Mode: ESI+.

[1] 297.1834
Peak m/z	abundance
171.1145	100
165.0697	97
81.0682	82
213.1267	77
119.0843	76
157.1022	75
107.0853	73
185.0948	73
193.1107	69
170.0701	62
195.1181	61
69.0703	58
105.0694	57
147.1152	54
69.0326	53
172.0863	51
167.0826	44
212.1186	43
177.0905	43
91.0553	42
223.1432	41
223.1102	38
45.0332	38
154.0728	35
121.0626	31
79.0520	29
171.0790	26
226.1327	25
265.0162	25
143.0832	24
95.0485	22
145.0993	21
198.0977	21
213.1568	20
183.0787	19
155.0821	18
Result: Tentative composition C20H25O2+. RT 861 s.

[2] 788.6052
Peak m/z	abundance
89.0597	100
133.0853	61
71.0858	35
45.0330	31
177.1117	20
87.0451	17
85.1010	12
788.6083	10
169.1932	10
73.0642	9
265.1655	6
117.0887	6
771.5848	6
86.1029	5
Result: [M+NH4]+ of C40H82O13; a weak lead is CCCCCCCCCCCCCCCCOCCOCCOCCOCCOCCOCCOCCOCCOCCOCCOCCOCCO or something close to it. Likely class: Organooxygen compounds. RT 862 s.
Structure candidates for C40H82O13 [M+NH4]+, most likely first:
- CCCCCCCCCCCCCCCCOCCOCCOCCOCCOCCOCCOCCOCCOCCOCCOCCOCCO, p=0.27
- none of these, p=0.73

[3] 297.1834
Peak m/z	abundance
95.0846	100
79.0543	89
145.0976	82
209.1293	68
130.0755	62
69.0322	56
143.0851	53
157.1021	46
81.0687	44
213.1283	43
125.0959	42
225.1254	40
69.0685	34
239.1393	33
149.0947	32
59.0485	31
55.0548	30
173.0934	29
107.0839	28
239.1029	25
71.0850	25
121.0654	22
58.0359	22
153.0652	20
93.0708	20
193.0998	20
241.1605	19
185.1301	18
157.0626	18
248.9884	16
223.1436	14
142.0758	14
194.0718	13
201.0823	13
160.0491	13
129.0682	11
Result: Tentative composition C20H25O2+. RT 862 s.

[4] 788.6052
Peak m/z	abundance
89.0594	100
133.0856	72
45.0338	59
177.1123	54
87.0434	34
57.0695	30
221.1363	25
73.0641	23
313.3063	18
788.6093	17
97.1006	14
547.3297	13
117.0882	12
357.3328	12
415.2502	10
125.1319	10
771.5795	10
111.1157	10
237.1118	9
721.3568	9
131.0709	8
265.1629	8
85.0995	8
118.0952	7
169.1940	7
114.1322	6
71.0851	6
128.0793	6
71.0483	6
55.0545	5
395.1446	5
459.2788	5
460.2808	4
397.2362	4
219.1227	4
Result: [M+NH4]+ of C40H82O13; a weak lead is CCCCCCCCCCCCCCCCOCCOCCOCCOCCOCCOCCOCCOCCOCCOCCOCCOCCO or something close to it. RT 863 s.
Structure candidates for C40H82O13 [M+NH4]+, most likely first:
- CCCCCCCCCCCCCCCCOCCOCCOCCOCCOCCOCCOCCOCCOCCOCCOCCOCCO, p=0.27
- none of these, p=0.73

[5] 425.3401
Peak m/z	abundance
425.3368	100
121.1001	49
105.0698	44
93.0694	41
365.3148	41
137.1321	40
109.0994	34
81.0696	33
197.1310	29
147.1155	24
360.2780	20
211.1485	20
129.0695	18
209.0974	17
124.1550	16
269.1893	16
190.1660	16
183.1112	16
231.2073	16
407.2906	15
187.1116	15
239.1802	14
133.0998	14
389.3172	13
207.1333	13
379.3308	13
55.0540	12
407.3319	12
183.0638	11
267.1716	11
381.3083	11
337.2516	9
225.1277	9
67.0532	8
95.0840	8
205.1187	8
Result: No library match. No formula scored well. Mass differences fit H2O to 407.3319. Fragments with one fitting formula: 137.1321 C10H17+, 129.0695 C10H9+, 105.0698 C8H9+, 93.0694 C7H9+, 81.0696 C6H9+, 55.0540 C4H7+. RT 863 s.

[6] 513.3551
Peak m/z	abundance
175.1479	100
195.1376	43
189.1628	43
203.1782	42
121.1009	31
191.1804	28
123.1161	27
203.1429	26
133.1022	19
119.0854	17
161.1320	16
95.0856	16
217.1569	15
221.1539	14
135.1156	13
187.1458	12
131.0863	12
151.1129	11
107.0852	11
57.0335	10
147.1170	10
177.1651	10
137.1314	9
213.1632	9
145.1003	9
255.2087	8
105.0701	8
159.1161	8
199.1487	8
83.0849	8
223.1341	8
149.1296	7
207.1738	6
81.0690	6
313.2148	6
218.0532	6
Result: Ion C32H49O5+, likely [M+H]+ of C32H48O5; structure open. Likely class: Prenol lipids. RT 864 s.
Structure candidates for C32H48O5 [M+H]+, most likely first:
- CC(=O)OC1CCC2(C)C(CCC3(C)C2CCC2C4=C(C(C)C)C(=O)CC4(C(=O)O)CCC23C)C1(C)C, p=0.09
- CC(=O)OC1CCC2(C)C(CCC3(C)C2CCC2C4C(C)C5(C)OC(=O)C4(CCC23C)CC5=O)C1(C)C, p=0.05
- none of these, p=0.86

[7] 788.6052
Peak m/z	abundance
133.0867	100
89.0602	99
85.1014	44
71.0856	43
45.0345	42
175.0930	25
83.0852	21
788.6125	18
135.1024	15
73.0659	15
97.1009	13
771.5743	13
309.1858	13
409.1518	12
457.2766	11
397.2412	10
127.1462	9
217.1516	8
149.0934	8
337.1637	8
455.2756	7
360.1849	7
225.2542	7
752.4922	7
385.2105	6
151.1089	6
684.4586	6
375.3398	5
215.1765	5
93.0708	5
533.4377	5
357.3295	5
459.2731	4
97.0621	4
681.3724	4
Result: Ion C40H86NO13+, likely [M+NH4]+ of C40H82O13; structure open. RT 864 s.
Structure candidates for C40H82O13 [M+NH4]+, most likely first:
- CCCCCCCCCCCCCCCCOCCOCCOCCOCCOCCOCCOCCOCCOCCOCCOCCOCCO, p=0.49
- none of these, p=0.51

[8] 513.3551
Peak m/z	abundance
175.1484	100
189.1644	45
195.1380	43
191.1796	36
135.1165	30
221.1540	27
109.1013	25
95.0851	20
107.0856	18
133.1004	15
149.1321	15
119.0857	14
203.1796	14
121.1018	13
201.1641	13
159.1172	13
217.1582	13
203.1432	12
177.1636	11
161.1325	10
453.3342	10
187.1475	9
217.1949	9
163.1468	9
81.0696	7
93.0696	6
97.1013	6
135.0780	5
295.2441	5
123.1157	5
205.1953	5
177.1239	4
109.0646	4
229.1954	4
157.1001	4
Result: Ion C32H49O5+, likely [M+H]+ of C32H48O5; structure open. Likely class: Prenol lipids. RT 865 s.
Structure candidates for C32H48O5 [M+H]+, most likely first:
- CC(=O)OC1CCC2(C)C(CCC3(C)C2CCC2C4=C(C(C)C)C(=O)CC4(C(=O)O)CCC23C)C1(C)C, p=0.09
- CC(=O)OC1CCC2(C)C(CCC3(C)C2CCC2C4C(C)C5(C)OC(=O)C4(CCC23C)CC5=O)C1(C)C, p=0.05
- none of these, p=0.86

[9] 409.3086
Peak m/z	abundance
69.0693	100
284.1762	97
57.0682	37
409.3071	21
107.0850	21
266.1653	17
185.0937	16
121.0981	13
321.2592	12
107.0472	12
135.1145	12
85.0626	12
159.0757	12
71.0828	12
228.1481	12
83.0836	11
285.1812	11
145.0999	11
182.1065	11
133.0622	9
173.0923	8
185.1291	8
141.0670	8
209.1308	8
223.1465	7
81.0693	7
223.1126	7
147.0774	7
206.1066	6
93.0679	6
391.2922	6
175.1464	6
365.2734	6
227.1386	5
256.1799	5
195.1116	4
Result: Tentative composition C28H41O2+. RT 866 s.

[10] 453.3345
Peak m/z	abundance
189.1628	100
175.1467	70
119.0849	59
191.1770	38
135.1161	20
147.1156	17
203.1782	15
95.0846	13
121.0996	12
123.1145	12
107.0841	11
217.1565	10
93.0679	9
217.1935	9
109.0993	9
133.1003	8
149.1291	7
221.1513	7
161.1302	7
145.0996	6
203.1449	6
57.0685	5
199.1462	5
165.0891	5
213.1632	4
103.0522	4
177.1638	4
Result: Ion formula C30H45O3+; adduct and structure open. A better scan would help confirm this. RT 867 s.

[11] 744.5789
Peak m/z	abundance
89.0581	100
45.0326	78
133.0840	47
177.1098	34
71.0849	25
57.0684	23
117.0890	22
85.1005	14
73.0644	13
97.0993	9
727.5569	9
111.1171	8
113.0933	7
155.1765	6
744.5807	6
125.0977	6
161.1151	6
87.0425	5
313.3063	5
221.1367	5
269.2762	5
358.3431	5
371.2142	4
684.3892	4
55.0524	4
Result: Tentative composition C38H82NO12+. A better scan would help confirm this. Some main peaks are unassigned, so the spectrum may be mixed. RT 867 s.

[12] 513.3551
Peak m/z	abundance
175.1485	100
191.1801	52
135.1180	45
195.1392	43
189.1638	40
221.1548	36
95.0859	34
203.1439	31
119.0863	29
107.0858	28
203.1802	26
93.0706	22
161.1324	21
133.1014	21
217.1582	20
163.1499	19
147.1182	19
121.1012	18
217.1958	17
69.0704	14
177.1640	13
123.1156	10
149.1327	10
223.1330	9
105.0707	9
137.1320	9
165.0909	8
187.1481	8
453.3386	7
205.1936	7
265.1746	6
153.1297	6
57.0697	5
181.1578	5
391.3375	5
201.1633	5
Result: Ion C32H49O5+, likely [M+H]+ of C32H48O5; structure open. Likely class: Prenol lipids. RT 868 s.
Structure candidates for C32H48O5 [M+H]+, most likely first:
- CC(=O)OC1CCC2(C)C(CCC3(C)C2CCC2C4=C(C(C)C)C(=O)CC4(C(=O)O)CCC23C)C1(C)C, p=0.09
- CC(=O)OC1CCC2(C)C(CCC3(C)C2CCC2C4C(C)C5(C)OC(=O)C4(CCC23C)CC5=O)C1(C)C, p=0.05
- none of these, p=0.86

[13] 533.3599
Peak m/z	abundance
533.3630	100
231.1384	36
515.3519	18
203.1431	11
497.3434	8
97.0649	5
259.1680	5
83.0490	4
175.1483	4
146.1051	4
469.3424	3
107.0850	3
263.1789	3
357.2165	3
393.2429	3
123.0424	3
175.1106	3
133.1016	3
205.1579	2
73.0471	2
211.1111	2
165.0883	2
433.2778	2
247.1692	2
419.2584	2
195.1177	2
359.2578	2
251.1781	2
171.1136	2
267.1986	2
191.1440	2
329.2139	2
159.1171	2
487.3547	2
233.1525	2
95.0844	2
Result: Tentative composition C35H49O4+. RT 868 s.

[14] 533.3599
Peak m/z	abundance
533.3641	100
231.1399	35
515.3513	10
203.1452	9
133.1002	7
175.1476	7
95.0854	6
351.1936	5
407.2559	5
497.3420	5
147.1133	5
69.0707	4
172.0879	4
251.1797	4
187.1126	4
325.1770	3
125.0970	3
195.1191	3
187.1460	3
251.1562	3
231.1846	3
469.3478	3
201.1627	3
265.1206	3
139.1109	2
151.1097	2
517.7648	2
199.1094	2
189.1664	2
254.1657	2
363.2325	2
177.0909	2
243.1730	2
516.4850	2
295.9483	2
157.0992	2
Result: Tentative composition C35H49O4+. A better scan would help confirm this. RT 869 s.

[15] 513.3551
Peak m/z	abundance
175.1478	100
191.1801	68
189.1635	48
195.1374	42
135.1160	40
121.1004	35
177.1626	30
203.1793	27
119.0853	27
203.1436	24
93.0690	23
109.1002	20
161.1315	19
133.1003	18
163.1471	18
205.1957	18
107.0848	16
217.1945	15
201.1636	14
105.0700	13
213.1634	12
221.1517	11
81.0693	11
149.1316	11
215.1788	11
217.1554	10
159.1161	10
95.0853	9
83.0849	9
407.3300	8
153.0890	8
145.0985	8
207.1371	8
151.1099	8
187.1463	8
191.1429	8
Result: Ion C32H49O5+, likely [M+H]+ of C32H48O5; structure open. Likely class: Prenol lipids. RT 870 s.
Structure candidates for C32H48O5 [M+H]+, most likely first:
- CC(=O)OC1CCC2(C)C(CCC3(C)C2CCC2C4=C(C(C)C)C(=O)CC4(C(=O)O)CCC23C)C1(C)C, p=0.09
- CC(=O)OC1CCC2(C)C(CCC3(C)C2CCC2C4C(C)C5(C)OC(=O)C4(CCC23C)CC5=O)C1(C)C, p=0.05
- none of these, p=0.86

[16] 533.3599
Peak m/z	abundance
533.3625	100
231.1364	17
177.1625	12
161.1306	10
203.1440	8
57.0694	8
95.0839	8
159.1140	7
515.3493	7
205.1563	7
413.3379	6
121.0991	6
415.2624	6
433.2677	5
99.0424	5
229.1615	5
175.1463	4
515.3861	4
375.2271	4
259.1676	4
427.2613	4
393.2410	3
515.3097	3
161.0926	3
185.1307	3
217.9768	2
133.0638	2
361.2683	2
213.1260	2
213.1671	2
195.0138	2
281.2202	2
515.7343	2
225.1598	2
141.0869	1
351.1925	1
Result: Tentative composition C35H49O4+. A better scan would help confirm this. RT 870 s.

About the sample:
Organism or sample type: Sandwithia guyanensis
Acquired on: 6520 Quadrupole Time-of-Flight LC/MS
Preparation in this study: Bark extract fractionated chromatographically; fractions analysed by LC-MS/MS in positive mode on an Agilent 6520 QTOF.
Fraction: F5
Material: bark
Project: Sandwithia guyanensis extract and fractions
